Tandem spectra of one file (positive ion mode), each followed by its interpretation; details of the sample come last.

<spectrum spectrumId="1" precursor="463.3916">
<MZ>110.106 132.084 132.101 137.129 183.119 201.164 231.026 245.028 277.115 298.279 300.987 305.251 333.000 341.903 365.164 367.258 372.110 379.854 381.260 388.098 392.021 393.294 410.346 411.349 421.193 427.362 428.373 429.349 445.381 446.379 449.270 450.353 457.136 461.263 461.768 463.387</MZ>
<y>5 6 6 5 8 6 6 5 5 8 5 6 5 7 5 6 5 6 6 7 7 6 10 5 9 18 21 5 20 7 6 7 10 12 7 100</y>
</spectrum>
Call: Best ion formula, uncertain: C28H51N2O3+. A better scan would help confirm this. Observed at 4.3 min.

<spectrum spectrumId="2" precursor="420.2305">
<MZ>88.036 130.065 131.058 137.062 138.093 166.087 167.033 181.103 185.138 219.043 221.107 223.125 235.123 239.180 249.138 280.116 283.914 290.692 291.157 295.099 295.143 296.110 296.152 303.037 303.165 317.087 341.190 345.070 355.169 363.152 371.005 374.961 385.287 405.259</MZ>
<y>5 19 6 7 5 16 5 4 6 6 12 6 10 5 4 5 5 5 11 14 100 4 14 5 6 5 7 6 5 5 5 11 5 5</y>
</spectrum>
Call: Best ion formula, uncertain: C25H30N3O3+. A better scan would help confirm this. Observed at 4.3 min.

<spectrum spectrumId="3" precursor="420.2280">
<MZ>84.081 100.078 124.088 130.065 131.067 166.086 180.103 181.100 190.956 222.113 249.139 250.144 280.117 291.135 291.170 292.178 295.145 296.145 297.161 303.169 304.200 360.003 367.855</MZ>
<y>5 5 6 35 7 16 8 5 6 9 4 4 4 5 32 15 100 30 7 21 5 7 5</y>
<annotation>"C5H10N+" "" "" "C9H8N+" "" "C9H12NO2+" "C10H14NO2+" "" "" "C12H16NO3+ loss of C13H14N2" "C17H17N2+ loss of C8H13NO3" "C14H20NO3+ loss of C11H10N2" "" "" "C16H23N2O3+ loss of C9H7N" "C16H24N2O3+•" "C18H19N2O2+ loss of C7H11NO" "C22H18N+ loss of C3H12N2O3" "" "C17H23N2O3+ loss of C8H7N" "" "" ""</annotation>
</spectrum>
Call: Best ion formula, uncertain: C25H30N3O3+. Observed at 4.4 min.

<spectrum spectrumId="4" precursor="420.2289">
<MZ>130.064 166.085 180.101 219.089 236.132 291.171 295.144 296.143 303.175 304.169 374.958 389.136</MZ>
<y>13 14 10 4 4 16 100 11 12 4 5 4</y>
<annotation>"" "C9H12NO2+" "C10H14NO2+" "" "" "C16H23N2O3+ loss of C9H7N" "C18H19N2O2+ loss of C7H11NO" "C22H18N+ loss of C3H12N2O3" "C22H23O+ loss of C3H7N3O2" "C21H22NO+ loss of C4H8N2O2" "" ""</annotation>
</spectrum>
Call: Best ion formula, uncertain: C25H30N3O3+. Observed at 4.4 min.

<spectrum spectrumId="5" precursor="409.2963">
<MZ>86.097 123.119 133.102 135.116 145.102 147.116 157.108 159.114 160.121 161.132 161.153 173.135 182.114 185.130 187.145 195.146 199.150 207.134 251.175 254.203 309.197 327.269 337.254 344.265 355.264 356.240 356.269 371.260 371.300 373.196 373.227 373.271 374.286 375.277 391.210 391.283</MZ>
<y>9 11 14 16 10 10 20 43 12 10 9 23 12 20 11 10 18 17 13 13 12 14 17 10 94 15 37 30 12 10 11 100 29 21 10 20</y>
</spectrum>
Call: Composition C24H41O5+; not identified further. Observed at 4.4 min.

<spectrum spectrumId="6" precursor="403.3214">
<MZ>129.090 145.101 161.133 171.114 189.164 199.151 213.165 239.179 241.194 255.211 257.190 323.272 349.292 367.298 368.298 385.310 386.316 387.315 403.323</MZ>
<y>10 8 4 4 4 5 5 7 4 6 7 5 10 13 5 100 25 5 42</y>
<annotation>"C7H13O2+" "C11H13+" "C12H17+" "" "C14H21+" "" "" "" "C18H25+ loss of C8H18O3" "C19H27+ loss of C7H16O3" "C18H25O+ loss of C8H18O2" "C24H35+ loss of C2H8O3" "" "C26H39O+ loss of 2 H2O" "" "C26H41O2+ loss of H2O" "" "" "precursor"</annotation>
</spectrum>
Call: [M+H-2H2O]+ of C26H46O5; a weak lead is CC(CCC(O)CCO)C1CCC2C3C(O)CC4CC(O)CCC4(C)C3CC(O)C12C or something close to it. Observed at 4.4 min.

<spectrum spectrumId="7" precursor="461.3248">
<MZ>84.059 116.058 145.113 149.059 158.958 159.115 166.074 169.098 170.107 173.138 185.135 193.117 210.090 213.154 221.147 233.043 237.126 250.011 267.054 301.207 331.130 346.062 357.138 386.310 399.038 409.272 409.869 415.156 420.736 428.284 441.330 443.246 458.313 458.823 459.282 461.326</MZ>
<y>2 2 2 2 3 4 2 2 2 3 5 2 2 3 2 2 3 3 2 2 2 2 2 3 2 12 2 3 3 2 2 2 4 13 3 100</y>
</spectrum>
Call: Best ion formula, uncertain: C28H45O5+. A better scan would help confirm this. Observed at 4.4 min.

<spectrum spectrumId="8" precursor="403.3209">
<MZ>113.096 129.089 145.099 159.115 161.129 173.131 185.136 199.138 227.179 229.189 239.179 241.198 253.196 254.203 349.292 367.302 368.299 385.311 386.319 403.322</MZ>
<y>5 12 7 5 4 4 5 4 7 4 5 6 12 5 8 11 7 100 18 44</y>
<annotation>"C7H13O+" "" "" "" "" "" "" "" "C17H23+ loss of C9H20O3" "" "" "" "" "" "" "" "" "C26H41O2+ loss of H2O" "C26H42O2+•" "precursor"</annotation>
</spectrum>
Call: Composition C26H43O3+; not identified further. A better scan would help confirm this. Observed at 4.5 min.

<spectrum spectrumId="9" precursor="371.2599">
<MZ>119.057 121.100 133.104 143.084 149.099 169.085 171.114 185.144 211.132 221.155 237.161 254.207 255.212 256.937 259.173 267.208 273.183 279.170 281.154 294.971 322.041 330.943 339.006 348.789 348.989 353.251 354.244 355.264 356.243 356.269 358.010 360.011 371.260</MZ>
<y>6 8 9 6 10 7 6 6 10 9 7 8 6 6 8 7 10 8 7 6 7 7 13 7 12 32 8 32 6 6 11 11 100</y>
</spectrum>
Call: Composition C24H35O3+; not identified further. A better scan would help confirm this. Observed at 4.5 min.

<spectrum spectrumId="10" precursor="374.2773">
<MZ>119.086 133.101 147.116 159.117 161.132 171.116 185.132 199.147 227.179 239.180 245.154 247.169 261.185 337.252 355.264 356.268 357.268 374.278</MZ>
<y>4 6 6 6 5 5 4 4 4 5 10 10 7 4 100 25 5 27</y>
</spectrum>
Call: By mass alone: 171.116 C13H15+, 161.132 C12H17+, 159.117 C12H15+, 133.101 C10H13+. Observed at 4.5 min.

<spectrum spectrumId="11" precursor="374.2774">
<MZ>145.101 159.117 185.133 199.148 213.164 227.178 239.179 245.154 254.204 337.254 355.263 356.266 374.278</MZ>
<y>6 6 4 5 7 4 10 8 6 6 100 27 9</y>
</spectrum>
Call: By mass alone: 159.117 C12H15+, 145.101 C11H13+. Observed at 4.5 min.

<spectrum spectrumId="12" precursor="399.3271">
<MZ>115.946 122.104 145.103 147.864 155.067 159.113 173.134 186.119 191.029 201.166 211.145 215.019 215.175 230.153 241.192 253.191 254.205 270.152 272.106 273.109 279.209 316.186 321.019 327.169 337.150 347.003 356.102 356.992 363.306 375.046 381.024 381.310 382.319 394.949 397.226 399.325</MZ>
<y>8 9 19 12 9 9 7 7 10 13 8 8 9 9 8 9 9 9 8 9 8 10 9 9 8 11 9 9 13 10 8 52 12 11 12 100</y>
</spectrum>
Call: Composition C27H43O2+; not identified further. A better scan would help confirm this. Much of the strong signal is not assigned to this ion. Observed at 4.6 min.

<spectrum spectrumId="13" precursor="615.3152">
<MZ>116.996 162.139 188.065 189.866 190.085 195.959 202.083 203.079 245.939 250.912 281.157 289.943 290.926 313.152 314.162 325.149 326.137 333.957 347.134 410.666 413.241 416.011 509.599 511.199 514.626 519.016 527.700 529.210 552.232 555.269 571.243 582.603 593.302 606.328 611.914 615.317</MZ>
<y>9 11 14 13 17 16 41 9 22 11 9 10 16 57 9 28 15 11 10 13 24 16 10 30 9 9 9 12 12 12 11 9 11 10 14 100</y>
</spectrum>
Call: Best ion formula, uncertain: C33H44N4NaO6+. A better scan would help confirm this. Observed at 4.6 min.

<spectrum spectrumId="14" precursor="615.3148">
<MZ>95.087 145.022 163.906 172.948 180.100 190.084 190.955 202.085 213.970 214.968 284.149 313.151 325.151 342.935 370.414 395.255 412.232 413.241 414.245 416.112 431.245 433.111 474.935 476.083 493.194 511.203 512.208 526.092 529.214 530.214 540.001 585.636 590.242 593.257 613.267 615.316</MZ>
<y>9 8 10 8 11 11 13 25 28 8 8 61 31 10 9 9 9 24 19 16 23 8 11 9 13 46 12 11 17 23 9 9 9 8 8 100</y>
<annotation>"" "C2H6N2NaO4+" "" "" "C8H15NNaO2+" "C9H13NNaO2+" "" "" "" "" "C14H22NO5+" "" "C14H21N4O5+" "" "" "" "" "" "" "C22H19NNaO6+ loss of C11H25N3" "" "C20H18N4NaO6+ loss of C13H26" "" "" "" "" "" "" "" "C27H31N4NaO6+•" "" "" "" "" "" "precursor"</annotation>
</spectrum>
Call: Ion C33H44N4NaO6+, likely [M+Na]+ of C33H44N4O6; structure open. A better scan would help confirm this. Observed at 4.6 min.
Possible structures for C33H44N4O6 [M+Na]+ (probability): Urobilinogen, CCC1=C(C)C(Cc2[nH]c(Cc3[nH]c(CC4NC(=O)C(C)=C4CC)c(C)c3CCC(=O)O)c(CCC(=O)O)c2C)NC1=O: 29%; not listed: 71%

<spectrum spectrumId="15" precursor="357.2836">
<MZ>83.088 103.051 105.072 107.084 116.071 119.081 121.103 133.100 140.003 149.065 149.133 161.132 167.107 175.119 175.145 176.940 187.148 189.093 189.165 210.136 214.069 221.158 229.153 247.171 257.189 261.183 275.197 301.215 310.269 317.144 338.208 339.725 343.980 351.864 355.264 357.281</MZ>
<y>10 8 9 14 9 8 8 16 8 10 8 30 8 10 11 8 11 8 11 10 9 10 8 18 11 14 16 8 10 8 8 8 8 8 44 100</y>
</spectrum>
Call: By mass alone: 149.133 C11H17+, 119.081 C4H11N2O2+, 116.071 C5H10NO2+. Observed at 4.6 min.

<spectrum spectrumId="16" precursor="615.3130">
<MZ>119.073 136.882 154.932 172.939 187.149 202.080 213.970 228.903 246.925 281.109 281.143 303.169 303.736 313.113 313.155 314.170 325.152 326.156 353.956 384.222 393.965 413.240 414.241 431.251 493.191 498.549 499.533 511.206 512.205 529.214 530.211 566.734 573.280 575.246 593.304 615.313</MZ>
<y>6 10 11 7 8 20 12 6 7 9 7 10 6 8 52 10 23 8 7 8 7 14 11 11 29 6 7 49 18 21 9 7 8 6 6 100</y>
<annotation>"C8H9N+•" "" "" "" "" "C5H13N3NaO4+" "" "" "" "" "" "C15H24N2NaO3+" "" "" "" "" "" "" "" "" "" "" "" "C22H36N2NaO5+ loss of C11H8N2O" "" "" "" "" "C29H31NNaO6+ loss of C4H13N3" "" "" "" "C31H40N3NaO6+•" "" "" "precursor"</annotation>
</spectrum>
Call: Best ion formula, uncertain: C33H44N4NaO6+. A better scan would help confirm this. Observed at 4.6 min.
Possible structures for C33H44N4O6 [M+Na]+ (probability): Urobilinogen, CCC1=C(C)C(Cc2[nH]c(Cc3[nH]c(CC4NC(=O)C(C)=C4CC)c(C)c3CCC(=O)O)c(CCC(=O)O)c2C)NC1=O: 29%; not listed: 71%

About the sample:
Organism or sample type: Homo sapiens
MS platform: impact
Sample metadata: material: feces; extract: ethanol-water (9:1); method: C18 reverse phase, ESI positive, Maxis Impact HD; clinical group: healthy; time: day 24
Data set: Malawi Legume Study
